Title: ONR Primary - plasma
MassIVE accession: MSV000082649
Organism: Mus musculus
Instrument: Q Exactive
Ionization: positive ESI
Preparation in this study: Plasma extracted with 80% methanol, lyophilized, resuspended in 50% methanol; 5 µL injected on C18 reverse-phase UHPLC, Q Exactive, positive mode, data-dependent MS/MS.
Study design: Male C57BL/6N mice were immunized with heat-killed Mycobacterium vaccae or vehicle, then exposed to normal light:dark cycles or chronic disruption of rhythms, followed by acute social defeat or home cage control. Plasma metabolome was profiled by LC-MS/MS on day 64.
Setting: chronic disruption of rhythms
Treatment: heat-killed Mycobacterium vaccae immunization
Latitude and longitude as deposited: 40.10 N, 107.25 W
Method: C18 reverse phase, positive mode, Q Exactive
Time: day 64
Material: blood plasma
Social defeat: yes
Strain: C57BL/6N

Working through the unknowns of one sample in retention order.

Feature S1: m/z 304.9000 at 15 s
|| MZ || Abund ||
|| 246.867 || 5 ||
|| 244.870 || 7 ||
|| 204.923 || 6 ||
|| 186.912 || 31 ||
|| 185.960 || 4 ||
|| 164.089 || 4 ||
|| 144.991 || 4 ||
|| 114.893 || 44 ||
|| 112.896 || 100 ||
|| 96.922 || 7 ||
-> Likely inorganic or metal-containing ion. Estimated probability 0.65.

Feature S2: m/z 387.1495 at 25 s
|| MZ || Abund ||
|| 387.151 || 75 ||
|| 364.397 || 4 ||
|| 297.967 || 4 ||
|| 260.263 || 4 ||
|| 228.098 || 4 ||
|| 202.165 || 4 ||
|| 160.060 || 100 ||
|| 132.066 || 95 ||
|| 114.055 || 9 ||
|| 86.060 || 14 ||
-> By mass alone: 160.060 C6H10NO4+, 132.066 C5H10NO3+, 114.055 C5H8NO2+, 86.060 C4H8NO+.

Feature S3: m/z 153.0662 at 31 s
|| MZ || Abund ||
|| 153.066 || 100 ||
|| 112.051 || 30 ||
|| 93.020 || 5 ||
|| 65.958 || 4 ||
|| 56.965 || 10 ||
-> Tentative composition C7H9N2O2+.

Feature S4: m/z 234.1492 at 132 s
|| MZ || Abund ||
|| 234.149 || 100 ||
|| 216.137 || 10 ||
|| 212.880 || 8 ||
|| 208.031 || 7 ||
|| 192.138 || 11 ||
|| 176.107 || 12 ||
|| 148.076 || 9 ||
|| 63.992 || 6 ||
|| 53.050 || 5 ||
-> The ion is C14H20NO2+. A better scan would help confirm this.

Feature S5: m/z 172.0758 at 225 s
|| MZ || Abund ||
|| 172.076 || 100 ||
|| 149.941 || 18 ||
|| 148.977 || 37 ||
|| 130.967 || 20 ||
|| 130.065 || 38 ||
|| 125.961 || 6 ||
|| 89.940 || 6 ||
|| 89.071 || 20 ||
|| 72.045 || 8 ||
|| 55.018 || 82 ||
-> Tentatively Indole-3-propionic acid, O=C(O)CCc1c[nH]c2ccccc12 (C11H11NO2, [M+H-H2O]+). Class: Indoles and derivatives. Estimated probability 0.55.
Possible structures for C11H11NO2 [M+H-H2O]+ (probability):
- Indole-3-propionic acid, O=C(O)CCc1c[nH]c2ccccc12: 0.55
- none of these: 0.45
Peaks:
- 172.076 = precursor
- 130.065 = C9H8N+ loss of C2H2O
- 72.045 = C3H6NO+ loss of C8H4
- 55.018 = C3H3O+ loss of C8H7N

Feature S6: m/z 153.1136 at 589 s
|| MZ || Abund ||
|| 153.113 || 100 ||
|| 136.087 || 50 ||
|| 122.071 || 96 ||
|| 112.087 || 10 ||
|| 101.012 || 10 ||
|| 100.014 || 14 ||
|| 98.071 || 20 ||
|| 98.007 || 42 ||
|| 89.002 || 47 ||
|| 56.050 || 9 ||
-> Tentative composition C7H13N4+. This spectrum alone may not be enough to confirm it. Estimated probability 0.84.
Peaks:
- 153.113 = precursor
- 136.087 = C7H10N3+ loss of NH3
- 122.071 = C6H8N3+ loss of CH5N
- 112.087 = C5H10N3+ loss of C2H3N
- 98.071 = C4H8N3+ loss of C3H5N
- 56.050 = C3H6N+ loss of C4H7N3

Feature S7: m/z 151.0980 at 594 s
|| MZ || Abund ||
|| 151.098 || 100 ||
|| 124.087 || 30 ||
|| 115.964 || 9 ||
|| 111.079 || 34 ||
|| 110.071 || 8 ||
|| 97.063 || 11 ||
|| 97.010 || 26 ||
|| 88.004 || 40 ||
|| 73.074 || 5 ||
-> C7H11N4+; most likely C7H10N4 as [M+H]+. No structure assigned. Estimated probability 0.88.
Peaks:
- 151.098 = precursor
- 124.087 = C6H10N3+ loss of HCN
- 110.071 = C5H8N3+ loss of C2H3N
